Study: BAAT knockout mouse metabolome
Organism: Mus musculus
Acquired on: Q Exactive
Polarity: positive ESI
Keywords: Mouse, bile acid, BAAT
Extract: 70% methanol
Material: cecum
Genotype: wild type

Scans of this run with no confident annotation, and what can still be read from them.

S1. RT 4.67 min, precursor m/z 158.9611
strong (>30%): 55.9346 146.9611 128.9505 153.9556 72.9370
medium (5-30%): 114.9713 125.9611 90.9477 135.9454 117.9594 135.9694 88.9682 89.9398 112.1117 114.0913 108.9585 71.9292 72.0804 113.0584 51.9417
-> Likely inorganic or metal-containing ion. Confidence 0.80.

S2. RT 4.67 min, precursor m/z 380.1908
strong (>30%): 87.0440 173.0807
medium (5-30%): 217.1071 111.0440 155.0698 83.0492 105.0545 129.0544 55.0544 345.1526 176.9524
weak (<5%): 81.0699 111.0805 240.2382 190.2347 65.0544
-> Ion formula probably C16H30NO9+. Confidence 0.81.
Peak assignments: m/z 217.1071 C10H17O5+; m/z 173.0807 C8H13O4+; m/z 155.0698 C8H11O3+; m/z 129.0544 C6H9O3+; m/z 111.0805 C7H11O+; m/z 111.0440 C6H7O2+; m/z 105.0545 C4H9O3+; m/z 87.0440 C4H7O2+; m/z 83.0492 C5H7O+; m/z 81.0699 C6H9+; m/z 55.0544 C4H7+

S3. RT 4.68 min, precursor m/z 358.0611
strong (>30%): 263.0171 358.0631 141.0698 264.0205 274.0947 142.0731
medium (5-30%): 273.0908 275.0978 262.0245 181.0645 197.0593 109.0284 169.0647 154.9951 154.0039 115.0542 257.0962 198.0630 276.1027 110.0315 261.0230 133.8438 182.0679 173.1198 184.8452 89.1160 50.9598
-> Likely metal adduct ion. Confidence 0.66.

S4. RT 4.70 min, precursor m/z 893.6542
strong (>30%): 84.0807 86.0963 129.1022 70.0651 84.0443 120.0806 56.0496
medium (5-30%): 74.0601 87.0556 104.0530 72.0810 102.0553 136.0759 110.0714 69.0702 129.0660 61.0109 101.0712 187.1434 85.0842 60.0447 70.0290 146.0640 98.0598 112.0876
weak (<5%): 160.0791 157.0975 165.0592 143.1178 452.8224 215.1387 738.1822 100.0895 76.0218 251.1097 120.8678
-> Low-mass fragments fit 136.0759 C8H10NO+, 129.1022 C6H13N2O+, 129.0660 C5H9N2O2+, 120.0806 C8H10N+, 110.0714 C5H8N3+, 102.0553 C4H8NO2+, 101.0712 C4H9N2O+, 98.0598 C5H8NO+, 87.0556 C3H7N2O+, 86.0963 C5H12N+, 84.0807 C5H10N+, 84.0443 C4H6NO+, 74.0601 C3H8NO+, 72.0810 C4H10N+, 70.0651 C4H8N+, 70.0290 C3H4NO+, 69.0702 C5H9+, 60.0447 C2H6NO+, 56.0496 C3H6N+. Commonly read as 120.0806 (phenylalanine immonium), 86.0963 (leucine or isoleucine immonium), 84.0807 (lysine or pipecolate immonium), though other structures fit. Formula: undetermined. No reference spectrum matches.

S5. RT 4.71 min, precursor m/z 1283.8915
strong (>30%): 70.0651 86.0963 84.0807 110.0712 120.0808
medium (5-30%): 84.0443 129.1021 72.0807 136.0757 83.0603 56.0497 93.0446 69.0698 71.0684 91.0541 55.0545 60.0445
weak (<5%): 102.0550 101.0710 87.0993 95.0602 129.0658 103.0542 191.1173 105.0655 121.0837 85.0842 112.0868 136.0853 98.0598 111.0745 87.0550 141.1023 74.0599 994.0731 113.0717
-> Low-mass fragments fit 136.0757 C8H10NO+, 129.1021 C6H13N2O+, 120.0808 C8H10N+, 110.0712 C5H8N3+, 93.0446 C5H5N2+, 91.0541 C7H7+, 86.0963 C5H12N+, 84.0807 C5H10N+, 84.0443 C4H6NO+, 83.0603 C4H7N2+, 72.0807 C4H10N+, 70.0651 C4H8N+, 69.0698 C5H9+, 60.0445 C2H6NO+, 56.0497 C3H6N+, 55.0545 C4H7+. Commonly read as 120.0808 (phenylalanine immonium), 110.0712 (histidine immonium), 86.0963 (leucine or isoleucine immonium), though other structures fit. Formula: undetermined. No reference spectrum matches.

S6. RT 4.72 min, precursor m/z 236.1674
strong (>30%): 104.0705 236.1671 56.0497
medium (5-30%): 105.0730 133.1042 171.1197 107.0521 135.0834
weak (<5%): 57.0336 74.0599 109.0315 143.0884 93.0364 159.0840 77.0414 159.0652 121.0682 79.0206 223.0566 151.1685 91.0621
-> Candidate ion formulas, none certain: C11H26NO2S+ (score 0.73, explains 92%). Top candidate: [M+H]+ of C11H25NO2S. Under C11H26NO2S+: main product ions: 171.1197 C10H19S+, 135.0834 C6H15OS+, 133.1042 C7H17S+, 109.0315 C3H9O2S+, 107.0521 C4H11OS+, 104.0705 C4H10NO2+, 74.0599 C3H8NO+, 57.0336 C3H5O+, 56.0497 C3H6N+. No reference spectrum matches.

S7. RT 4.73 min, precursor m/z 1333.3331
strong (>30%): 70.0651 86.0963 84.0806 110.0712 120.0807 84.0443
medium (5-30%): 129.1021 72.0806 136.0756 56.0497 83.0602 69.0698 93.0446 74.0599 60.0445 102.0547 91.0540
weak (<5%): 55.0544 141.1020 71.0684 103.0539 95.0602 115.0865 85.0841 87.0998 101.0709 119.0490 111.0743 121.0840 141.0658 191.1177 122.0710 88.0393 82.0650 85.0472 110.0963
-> Low-mass fragments fit 136.0756 C8H10NO+, 129.1021 C6H13N2O+, 120.0807 C8H10N+, 110.0712 C5H8N3+, 102.0547 C4H8NO2+, 93.0446 C5H5N2+, 91.0540 C7H7+, 86.0963 C5H12N+, 84.0806 C5H10N+, 84.0443 C4H6NO+, 83.0602 C4H7N2+, 74.0599 C3H8NO+, 72.0806 C4H10N+, 70.0651 C4H8N+, 69.0698 C5H9+, 60.0445 C2H6NO+, 56.0497 C3H6N+. Commonly read as 120.0807 (phenylalanine immonium), 110.0712 (histidine immonium), 86.0963 (leucine or isoleucine immonium), though other structures fit. Formula: undetermined. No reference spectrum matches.

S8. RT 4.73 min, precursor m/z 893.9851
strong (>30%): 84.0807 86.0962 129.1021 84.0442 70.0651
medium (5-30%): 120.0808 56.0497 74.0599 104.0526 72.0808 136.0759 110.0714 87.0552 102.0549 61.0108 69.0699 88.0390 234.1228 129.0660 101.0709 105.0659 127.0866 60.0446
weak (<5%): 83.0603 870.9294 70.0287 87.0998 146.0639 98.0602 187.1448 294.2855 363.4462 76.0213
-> Low-mass fragments fit 136.0759 C8H10NO+, 129.1021 C6H13N2O+, 129.0660 C5H9N2O2+, 127.0866 C6H11N2O+, 120.0808 C8H10N+, 110.0714 C5H8N3+, 105.0659 C3H9N2O2+, 102.0549 C4H8NO2+, 101.0709 C4H9N2O+, 88.0390 C3H6NO2+, 87.0552 C3H7N2O+, 86.0962 C5H12N+, 84.0807 C5H10N+, 84.0442 C4H6NO+, 74.0599 C3H8NO+, 72.0808 C4H10N+, 70.0651 C4H8N+, 69.0699 C5H9+, 60.0446 C2H6NO+, 56.0497 C3H6N+. Commonly read as 120.0808 (phenylalanine immonium), 86.0962 (leucine or isoleucine immonium), 84.0807 (lysine or pipecolate immonium), though other structures fit. Formula: undetermined. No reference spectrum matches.

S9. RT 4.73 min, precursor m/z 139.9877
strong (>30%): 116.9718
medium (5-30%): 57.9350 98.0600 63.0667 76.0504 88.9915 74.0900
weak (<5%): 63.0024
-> Likely inorganic or metal-containing ion. This scan alone may not settle the call. Confidence 0.78.

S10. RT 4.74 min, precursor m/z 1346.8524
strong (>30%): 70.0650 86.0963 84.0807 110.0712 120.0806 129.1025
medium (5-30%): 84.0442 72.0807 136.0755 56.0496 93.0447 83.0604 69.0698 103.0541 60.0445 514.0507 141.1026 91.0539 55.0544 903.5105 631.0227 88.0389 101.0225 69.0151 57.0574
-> Low-mass fragments fit 141.1026 C7H13N2O+, 136.0755 C8H10NO+, 129.1025 C6H13N2O+, 120.0806 C8H10N+, 110.0712 C5H8N3+, 103.0541 C8H7+, 93.0447 C5H5N2+, 91.0539 C7H7+, 88.0389 C3H6NO2+, 86.0963 C5H12N+, 84.0807 C5H10N+, 84.0442 C4H6NO+, 83.0604 C4H7N2+, 72.0807 C4H10N+, 70.0650 C4H8N+, 69.0698 C5H9+, 60.0445 C2H6NO+, 56.0496 C3H6N+, 55.0544 C4H7+. Commonly read as 136.0755 (tyrosine immonium), 120.0806 (phenylalanine immonium), 110.0712 (histidine immonium), though other structures fit. Formula: undetermined. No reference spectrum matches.

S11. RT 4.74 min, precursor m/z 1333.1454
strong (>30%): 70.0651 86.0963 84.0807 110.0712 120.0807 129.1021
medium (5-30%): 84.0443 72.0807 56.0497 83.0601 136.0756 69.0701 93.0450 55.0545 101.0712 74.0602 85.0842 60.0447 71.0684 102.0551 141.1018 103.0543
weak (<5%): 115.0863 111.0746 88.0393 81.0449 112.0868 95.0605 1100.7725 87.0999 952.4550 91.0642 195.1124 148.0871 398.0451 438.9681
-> Low-mass fragments fit 141.1018 C7H13N2O+, 136.0756 C8H10NO+, 129.1021 C6H13N2O+, 120.0807 C8H10N+, 110.0712 C5H8N3+, 103.0543 C8H7+, 102.0551 C4H8NO2+, 101.0712 C4H9N2O+, 93.0450 C5H5N2+, 86.0963 C5H12N+, 84.0807 C5H10N+, 84.0443 C4H6NO+, 83.0601 C4H7N2+, 74.0602 C3H8NO+, 72.0807 C4H10N+, 70.0651 C4H8N+, 69.0701 C5H9+, 60.0447 C2H6NO+, 56.0497 C3H6N+, 55.0545 C4H7+. Commonly read as 120.0807 (phenylalanine immonium), 110.0712 (histidine immonium), 86.0963 (leucine or isoleucine immonium), though other structures fit. Formula: undetermined. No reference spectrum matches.

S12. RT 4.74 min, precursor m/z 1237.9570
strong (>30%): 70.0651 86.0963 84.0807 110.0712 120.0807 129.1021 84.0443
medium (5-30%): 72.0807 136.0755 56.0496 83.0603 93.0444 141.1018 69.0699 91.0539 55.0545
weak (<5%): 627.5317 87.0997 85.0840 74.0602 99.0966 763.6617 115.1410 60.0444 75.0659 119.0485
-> Low-mass fragments fit 141.1018 C7H13N2O+, 136.0755 C8H10NO+, 129.1021 C6H13N2O+, 120.0807 C8H10N+, 110.0712 C5H8N3+, 93.0444 C5H5N2+, 91.0539 C7H7+, 86.0963 C5H12N+, 84.0807 C5H10N+, 84.0443 C4H6NO+, 83.0603 C4H7N2+, 72.0807 C4H10N+, 70.0651 C4H8N+, 69.0699 C5H9+, 56.0496 C3H6N+, 55.0545 C4H7+. Commonly read as 120.0807 (phenylalanine immonium), 110.0712 (histidine immonium), 86.0963 (leucine or isoleucine immonium), though other structures fit. Formula: undetermined. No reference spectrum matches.

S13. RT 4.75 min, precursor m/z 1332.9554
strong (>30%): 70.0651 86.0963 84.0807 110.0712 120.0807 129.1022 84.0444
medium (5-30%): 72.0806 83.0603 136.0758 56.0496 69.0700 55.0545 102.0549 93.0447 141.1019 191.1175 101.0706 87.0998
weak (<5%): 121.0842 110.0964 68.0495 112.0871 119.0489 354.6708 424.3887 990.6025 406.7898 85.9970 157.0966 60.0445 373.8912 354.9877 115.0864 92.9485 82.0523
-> Low-mass fragments fit 141.1019 C7H13N2O+, 136.0758 C8H10NO+, 129.1022 C6H13N2O+, 120.0807 C8H10N+, 110.0712 C5H8N3+, 102.0549 C4H8NO2+, 101.0706 C4H9N2O+, 93.0447 C5H5N2+, 86.0963 C5H12N+, 84.0807 C5H10N+, 84.0444 C4H6NO+, 83.0603 C4H7N2+, 72.0806 C4H10N+, 70.0651 C4H8N+, 69.0700 C5H9+, 56.0496 C3H6N+, 55.0545 C4H7+. Commonly read as 136.0758 (tyrosine immonium), 120.0807 (phenylalanine immonium), 110.0712 (histidine immonium), though other structures fit. Formula: undetermined. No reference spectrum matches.

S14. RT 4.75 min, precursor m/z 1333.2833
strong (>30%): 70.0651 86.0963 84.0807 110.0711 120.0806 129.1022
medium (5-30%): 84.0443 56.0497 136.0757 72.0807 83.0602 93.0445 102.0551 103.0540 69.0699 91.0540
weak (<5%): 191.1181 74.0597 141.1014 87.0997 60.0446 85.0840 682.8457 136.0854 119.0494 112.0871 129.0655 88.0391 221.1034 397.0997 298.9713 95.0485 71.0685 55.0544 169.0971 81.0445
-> Low-mass fragments fit 136.0757 C8H10NO+, 129.1022 C6H13N2O+, 120.0806 C8H10N+, 110.0711 C5H8N3+, 103.0540 C8H7+, 102.0551 C4H8NO2+, 93.0445 C5H5N2+, 91.0540 C7H7+, 86.0963 C5H12N+, 84.0807 C5H10N+, 84.0443 C4H6NO+, 83.0602 C4H7N2+, 72.0807 C4H10N+, 70.0651 C4H8N+, 69.0699 C5H9+, 56.0497 C3H6N+. Commonly read as 136.0757 (tyrosine immonium), 120.0806 (phenylalanine immonium), 110.0711 (histidine immonium), though other structures fit. Formula: undetermined. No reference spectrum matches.

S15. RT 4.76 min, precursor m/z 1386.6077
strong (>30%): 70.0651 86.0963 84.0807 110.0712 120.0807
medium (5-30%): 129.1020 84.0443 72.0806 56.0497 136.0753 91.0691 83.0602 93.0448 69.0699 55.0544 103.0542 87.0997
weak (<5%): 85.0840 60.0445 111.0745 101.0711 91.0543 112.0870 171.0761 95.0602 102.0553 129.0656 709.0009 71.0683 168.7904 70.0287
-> Low-mass fragments fit 136.0753 C8H10NO+, 129.1020 C6H13N2O+, 120.0807 C8H10N+, 110.0712 C5H8N3+, 103.0542 C8H7+, 93.0448 C5H5N2+, 86.0963 C5H12N+, 84.0807 C5H10N+, 84.0443 C4H6NO+, 83.0602 C4H7N2+, 72.0806 C4H10N+, 70.0651 C4H8N+, 69.0699 C5H9+, 56.0497 C3H6N+, 55.0544 C4H7+. Commonly read as 120.0807 (phenylalanine immonium), 110.0712 (histidine immonium), 86.0963 (leucine or isoleucine immonium), though other structures fit. Formula: undetermined. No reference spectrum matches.

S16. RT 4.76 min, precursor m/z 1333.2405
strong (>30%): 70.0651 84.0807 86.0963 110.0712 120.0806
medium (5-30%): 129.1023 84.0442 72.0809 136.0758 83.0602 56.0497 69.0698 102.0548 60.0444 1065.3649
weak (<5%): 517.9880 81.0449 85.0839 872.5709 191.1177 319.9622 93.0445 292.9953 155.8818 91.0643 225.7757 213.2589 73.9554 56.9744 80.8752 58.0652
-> Low-mass fragments fit 136.0758 C8H10NO+, 129.1023 C6H13N2O+, 120.0806 C8H10N+, 110.0712 C5H8N3+, 102.0548 C4H8NO2+, 86.0963 C5H12N+, 84.0807 C5H10N+, 84.0442 C4H6NO+, 83.0602 C4H7N2+, 72.0809 C4H10N+, 70.0651 C4H8N+, 69.0698 C5H9+, 60.0444 C2H6NO+, 56.0497 C3H6N+. Commonly read as 136.0758 (tyrosine immonium), 120.0806 (phenylalanine immonium), 110.0712 (histidine immonium), though other structures fit. Formula: undetermined. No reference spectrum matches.
